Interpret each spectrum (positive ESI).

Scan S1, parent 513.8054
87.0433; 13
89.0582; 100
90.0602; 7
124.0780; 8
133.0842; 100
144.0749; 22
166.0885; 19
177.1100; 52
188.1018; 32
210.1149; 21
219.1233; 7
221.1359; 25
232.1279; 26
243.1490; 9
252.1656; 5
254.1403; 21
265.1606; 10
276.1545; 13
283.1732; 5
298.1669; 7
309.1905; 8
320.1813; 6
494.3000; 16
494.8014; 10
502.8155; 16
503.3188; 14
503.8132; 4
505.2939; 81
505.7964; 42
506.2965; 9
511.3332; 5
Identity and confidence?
Low-mass fragments fit 89.0582 C4H9O2+, 87.0433 C4H7O2+. Commonly read as 89.0582 (polyethylene glycol unit), though other structures fit. Formula: undetermined. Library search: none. Elutes at 217 s.

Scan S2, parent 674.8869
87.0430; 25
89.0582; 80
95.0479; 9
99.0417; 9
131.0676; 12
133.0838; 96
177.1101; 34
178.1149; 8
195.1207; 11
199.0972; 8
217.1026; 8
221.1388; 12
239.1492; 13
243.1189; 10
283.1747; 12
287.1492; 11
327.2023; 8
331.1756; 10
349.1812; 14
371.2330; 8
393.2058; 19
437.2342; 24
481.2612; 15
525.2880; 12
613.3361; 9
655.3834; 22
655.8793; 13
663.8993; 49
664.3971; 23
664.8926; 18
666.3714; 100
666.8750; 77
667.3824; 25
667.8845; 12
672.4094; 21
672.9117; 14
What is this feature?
Low-mass fragments fit 89.0582 C4H9O2+, 87.0430 C4H7O2+. Commonly read as 89.0582 (polyethylene glycol unit), though other structures fit. Formula: undetermined. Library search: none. Elutes at 217 s.

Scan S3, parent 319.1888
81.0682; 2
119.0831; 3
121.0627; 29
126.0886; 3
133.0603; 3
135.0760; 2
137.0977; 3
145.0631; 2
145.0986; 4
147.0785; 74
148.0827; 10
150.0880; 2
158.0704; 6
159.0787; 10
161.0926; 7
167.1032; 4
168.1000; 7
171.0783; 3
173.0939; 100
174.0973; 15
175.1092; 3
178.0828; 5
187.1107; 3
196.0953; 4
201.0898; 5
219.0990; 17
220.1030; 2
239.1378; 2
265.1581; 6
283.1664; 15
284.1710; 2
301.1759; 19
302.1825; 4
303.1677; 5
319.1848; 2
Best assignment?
C19H27O4+; most likely C19H26O4 as [M+H]+. No structure assigned. (p = 0.73). Elutes at 221 s.
Assigned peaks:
  121.0627 C8H9O+
  147.0785 C10H11O+
  159.0787 C11H11O+
  173.0939 C12H13O+
  201.0898 C13H13O2+
  219.0990 C13H15O3+
  283.1664 C19H23O2+ loss of 2 H2O
  301.1759 C19H25O3+ loss of H2O
  319.1848 C19H27O4+ precursor

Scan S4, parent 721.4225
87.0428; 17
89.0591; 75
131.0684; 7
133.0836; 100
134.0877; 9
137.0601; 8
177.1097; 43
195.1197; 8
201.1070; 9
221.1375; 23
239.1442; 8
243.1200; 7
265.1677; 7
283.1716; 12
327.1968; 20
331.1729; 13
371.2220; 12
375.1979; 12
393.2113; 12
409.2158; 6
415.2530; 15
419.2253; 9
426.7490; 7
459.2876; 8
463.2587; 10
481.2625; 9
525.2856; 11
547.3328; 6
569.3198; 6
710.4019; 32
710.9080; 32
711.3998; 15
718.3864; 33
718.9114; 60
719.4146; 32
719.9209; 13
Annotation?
Low-mass fragments fit 89.0591 C4H9O2+, 87.0428 C4H7O2+. Commonly read as 89.0591 (polyethylene glycol unit), though other structures fit. Formula: undetermined. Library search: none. Elutes at 222 s.

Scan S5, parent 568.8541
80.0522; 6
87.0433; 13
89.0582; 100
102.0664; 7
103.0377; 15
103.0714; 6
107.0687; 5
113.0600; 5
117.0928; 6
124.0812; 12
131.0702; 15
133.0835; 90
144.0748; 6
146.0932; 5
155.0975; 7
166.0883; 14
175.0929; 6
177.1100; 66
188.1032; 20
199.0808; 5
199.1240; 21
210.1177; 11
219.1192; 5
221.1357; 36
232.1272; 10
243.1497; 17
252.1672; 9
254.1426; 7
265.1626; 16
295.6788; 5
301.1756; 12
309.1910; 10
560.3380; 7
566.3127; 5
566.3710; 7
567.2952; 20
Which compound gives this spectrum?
Low-mass fragments fit 107.0687 C4H11O3+, 103.0377 C4H7O3+, 89.0582 C4H9O2+, 87.0433 C4H7O2+. Commonly read as 89.0582 (polyethylene glycol unit), though other structures fit. Formula: undetermined. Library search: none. Elutes at 224 s.

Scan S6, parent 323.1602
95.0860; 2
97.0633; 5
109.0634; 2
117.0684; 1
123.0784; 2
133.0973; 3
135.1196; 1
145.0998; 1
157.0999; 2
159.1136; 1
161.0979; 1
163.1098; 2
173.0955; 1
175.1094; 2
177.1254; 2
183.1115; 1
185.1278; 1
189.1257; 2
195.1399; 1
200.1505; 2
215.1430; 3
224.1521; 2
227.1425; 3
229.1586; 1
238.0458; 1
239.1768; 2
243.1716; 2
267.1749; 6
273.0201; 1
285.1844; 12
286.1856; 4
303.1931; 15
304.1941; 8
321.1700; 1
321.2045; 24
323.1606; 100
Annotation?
Composition C19H24NaO3+; not identified further. Another ion of the same compound would help confirm this. Elutes at 231 s.

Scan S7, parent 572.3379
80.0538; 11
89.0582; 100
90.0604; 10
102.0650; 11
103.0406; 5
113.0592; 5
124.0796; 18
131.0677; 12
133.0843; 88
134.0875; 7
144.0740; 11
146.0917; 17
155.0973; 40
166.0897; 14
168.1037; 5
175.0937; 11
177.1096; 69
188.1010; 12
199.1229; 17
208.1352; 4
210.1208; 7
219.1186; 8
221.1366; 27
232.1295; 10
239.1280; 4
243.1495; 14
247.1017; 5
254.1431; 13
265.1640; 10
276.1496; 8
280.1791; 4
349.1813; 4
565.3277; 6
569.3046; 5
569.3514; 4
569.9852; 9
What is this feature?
Likely [N-]=[N+]=NCCOCCOCCOCCOCCOCCOCCOCCOCCOCCOCCOCCO (C24H49N3O12, [M+H]+). A better scan would help confirm this. (p = 0.72). Elutes at 243 s.
Possible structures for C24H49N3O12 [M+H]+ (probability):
  [N-]=[N+]=NCCOCCOCCOCCOCCOCCOCCOCCOCCOCCOCCOCCO, p=0.72
  other, p=0.28
Assigned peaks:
  89.0582 C4H9O2+ (*CCOCCO)
  102.0650 C3H8N3O+
  113.0592 C6H9O2+
  131.0677 C6H11O3+
  133.0843 C6H13O3+ (*CCOCCOCCO)
  144.0740 C5H10N3O2+ (*COCCOCCN=[N+]=[N-])
  175.0937 C8H15O4+
  177.1096 C8H17O4+ (*CCOCCOCCOCCO)
  188.1010 C7H14N3O3+ (*COCCOCCOCCN=[N+]=[N-])
  210.1208 C10H16N3O2+
  221.1366 C10H21O5+ (*CCOCCOCCOCCOCCO)
  232.1295 C14H18NO2+
  349.1813 C16H29O8+

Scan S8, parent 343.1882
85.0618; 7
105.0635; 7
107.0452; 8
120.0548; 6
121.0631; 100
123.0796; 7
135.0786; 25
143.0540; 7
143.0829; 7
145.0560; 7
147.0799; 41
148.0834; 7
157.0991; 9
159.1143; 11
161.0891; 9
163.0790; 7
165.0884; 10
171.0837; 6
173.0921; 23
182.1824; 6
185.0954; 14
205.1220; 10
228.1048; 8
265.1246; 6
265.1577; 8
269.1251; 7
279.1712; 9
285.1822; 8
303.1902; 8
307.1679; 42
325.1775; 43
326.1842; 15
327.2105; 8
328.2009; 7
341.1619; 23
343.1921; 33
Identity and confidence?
C21H27O4+; most likely C21H26O4 as [M+H]+. No structure assigned. (p = 0.84). Elutes at 249 s.
Possible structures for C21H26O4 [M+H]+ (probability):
  CC12C=CC(=O)C=C1CCC1C2C(O)CC2(C)C(=C(O)C=O)CCC12 (in silico), p=0.04
  CC12C=CC(=O)C=C1CCC1C2CCC2(C=O)C(C(=O)CO)CCC12, p=0.04
  CC12C=CC(=O)C=C1CCC1C2C(O)CC2(C)C1CC1OCC(=O)C12, p=0.03
  other, p=0.89
Assigned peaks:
  121.0631 C8H9O+
  123.0796 C8H11O+
  135.0786 C9H11O+
  143.0829 C11H11+
  147.0799 C10H11O+
  157.0991 C12H13+
  159.1143 C12H15+
  165.0884 C10H13O2+
  185.0954 C13H13O+
  279.1712 C20H23O+ loss of CH2O2 + H2O
  285.1822 C19H25O2+ loss of C2H2O2
  307.1679 C21H23O2+ loss of 2 H2O
  325.1775 C21H25O3+ loss of H2O

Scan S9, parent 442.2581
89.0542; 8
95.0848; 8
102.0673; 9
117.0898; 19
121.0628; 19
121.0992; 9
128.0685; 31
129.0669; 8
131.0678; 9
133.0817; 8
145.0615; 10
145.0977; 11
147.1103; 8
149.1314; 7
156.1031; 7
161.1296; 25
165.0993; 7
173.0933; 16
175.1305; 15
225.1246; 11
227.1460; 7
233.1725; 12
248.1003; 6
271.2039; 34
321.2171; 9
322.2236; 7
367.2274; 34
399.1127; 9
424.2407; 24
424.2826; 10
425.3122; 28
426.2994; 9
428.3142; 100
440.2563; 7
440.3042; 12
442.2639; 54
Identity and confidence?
Losses from the precursor: C2H5NO2 to 367.2274. Low-mass fragments fit 149.1314 C11H17+, 147.1103 C6H15N2O2+, 95.0848 C7H11+. Formula: undetermined. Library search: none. Elutes at 254 s.

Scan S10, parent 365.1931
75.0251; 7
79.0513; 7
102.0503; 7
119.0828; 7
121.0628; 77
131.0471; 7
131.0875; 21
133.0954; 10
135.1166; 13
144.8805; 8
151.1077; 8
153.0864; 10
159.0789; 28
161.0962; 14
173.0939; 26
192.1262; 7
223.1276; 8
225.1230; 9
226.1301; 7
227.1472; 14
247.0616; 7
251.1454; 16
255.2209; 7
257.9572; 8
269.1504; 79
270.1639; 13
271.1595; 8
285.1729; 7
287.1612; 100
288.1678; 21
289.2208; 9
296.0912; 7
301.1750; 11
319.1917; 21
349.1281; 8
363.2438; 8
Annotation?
C20H29O6+; most likely C20H28O6 as [M+H]+. No structure assigned. (p = 0.74). Elutes at 254 s.
Assigned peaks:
  119.0828 C9H11+
  121.0628 C8H9O+
  131.0471 C9H7O+
  159.0789 C11H11O+
  173.0939 C12H13O+
  251.1454 C11H23O6+
  269.1504 C18H21O2+ loss of C2H8O4
  287.1612 C18H23O3+ loss of C2H6O3
  301.1750 C19H25O3+ loss of CH2O2 + H2O

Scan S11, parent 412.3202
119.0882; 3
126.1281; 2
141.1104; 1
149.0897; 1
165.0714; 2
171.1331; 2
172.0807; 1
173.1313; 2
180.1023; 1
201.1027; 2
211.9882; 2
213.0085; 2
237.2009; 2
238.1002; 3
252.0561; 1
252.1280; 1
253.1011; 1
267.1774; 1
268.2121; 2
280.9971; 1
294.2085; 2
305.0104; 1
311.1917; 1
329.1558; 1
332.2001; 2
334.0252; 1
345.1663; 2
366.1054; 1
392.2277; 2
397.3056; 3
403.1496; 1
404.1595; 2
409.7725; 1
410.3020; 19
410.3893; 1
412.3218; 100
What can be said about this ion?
Low-mass fragments fit 173.1313 C13H17+, 149.0897 C5H13N2O3+. Formula: undetermined. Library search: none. Elutes at 255 s.

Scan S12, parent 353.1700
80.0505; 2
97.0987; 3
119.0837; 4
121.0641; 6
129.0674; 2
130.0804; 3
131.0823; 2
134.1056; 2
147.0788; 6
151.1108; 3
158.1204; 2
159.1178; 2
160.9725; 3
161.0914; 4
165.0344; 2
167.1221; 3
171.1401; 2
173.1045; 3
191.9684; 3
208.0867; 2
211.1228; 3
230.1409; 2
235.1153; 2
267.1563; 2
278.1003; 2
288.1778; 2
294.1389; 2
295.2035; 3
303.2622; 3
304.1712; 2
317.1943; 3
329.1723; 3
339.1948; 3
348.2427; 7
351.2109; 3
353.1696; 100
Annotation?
Composition C20H26NaO4+; not identified further. Another ion of the same compound would help confirm this. Elutes at 261 s.

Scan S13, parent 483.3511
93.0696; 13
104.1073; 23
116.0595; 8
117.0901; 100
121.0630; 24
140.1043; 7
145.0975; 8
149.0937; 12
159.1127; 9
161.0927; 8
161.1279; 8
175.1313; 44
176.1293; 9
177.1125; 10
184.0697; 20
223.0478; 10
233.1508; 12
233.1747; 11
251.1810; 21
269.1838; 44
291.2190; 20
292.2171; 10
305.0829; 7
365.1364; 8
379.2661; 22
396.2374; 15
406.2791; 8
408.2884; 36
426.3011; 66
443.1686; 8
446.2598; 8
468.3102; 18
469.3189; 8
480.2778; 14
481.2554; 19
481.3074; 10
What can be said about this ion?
Best ion formula, uncertain: C24H51O9+. A better scan would help confirm this. Elutes at 270 s.

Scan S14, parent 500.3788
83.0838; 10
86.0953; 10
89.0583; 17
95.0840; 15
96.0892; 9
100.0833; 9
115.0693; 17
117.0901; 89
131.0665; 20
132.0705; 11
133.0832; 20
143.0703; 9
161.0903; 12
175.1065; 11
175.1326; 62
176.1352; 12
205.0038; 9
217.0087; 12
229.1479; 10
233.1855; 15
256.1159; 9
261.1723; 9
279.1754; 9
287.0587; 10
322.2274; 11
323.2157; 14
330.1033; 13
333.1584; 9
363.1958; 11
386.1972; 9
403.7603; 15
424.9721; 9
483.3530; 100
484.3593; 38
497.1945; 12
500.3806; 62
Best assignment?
Losses from the precursor: NH3 to 483.3530. Low-mass fragments fit 89.0583 C4H9O2+, 86.0953 C5H12N+, 83.0838 C6H11+. Commonly read as 89.0583 (polyethylene glycol unit), though other structures fit. Formula: undetermined. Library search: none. Elutes at 271 s.

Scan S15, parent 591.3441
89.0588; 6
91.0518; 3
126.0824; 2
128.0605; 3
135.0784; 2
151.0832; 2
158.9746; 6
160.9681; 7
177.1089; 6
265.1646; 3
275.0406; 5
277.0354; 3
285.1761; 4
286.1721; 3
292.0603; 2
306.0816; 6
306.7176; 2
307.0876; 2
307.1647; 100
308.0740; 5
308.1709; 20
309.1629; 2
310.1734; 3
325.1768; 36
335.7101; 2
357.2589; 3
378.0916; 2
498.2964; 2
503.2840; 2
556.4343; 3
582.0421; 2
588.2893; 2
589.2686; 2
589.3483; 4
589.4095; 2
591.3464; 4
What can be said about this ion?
Best ion formula, uncertain: C38H48NaO4+. (p = 0.82). Elutes at 276 s.
Assigned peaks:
  177.1089 C8H17O4+
  325.1768 C21H25O3+

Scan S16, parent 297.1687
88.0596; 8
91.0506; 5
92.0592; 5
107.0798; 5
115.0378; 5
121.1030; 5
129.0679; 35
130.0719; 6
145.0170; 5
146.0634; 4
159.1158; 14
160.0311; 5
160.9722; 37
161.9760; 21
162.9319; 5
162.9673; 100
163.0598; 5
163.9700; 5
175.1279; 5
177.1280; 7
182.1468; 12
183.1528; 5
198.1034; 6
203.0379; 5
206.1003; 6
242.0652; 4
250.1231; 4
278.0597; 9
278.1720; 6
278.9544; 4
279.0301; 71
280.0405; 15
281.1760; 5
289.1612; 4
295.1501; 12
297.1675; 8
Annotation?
Best ion formula, uncertain: C16H25O5+. A better scan would help confirm this. Some main peaks are unassigned, so the spectrum may be mixed. Elutes at 280 s.

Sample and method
Sample origin: Homo sapiens
Mass spectrometer: maXis
Study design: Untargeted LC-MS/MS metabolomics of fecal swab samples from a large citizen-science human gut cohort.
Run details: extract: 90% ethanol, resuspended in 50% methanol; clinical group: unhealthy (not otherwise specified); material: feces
Title: AmericanGut3K dataset
Keywords: Fecal
Accession: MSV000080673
